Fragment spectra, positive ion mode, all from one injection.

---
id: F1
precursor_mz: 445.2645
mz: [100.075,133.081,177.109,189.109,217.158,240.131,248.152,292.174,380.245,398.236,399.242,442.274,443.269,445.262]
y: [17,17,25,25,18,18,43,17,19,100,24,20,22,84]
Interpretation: Tentative composition C19H41O11+. Another ion of the same compound would help confirm this. Much of the strong signal is not assigned to this ion. Eluted at 2.5 min.

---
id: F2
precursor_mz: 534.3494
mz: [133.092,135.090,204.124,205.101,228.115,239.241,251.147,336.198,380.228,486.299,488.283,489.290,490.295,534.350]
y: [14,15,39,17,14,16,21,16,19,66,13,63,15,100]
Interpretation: Losses from the precursor: C2H7N to 489.290. Formula candidates: C25H54NNaO7P+ (83% of fragment height). Eluted at 2.6 min.

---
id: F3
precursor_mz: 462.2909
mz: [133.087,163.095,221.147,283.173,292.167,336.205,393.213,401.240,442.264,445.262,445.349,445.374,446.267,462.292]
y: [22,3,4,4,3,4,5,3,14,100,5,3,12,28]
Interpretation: Losses from the precursor: NH3 to 445.262. Likely formula C19H40O11 ([M+NH4]+, ion C19H44NO11+). Class: Glycerolipids. A better scan would help confirm this. Eluted at 2.5 min.
Chance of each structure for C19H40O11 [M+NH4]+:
  OCCOCCOCCOCCOCCOCC(O)COCCOCCOCCO (in silico): 7%
  OCCOCCOCCOCCOCC(O)COCCOCCOCCOCCO (in silico): 6%
  not listed: 87%

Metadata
Organism: Homo sapiens
Acquired on: maXis
Preparation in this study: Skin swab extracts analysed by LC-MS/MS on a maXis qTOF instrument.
Material: skin swab extract
Dataset: skin swabs
Keywords: skin swabs, lesions
Repository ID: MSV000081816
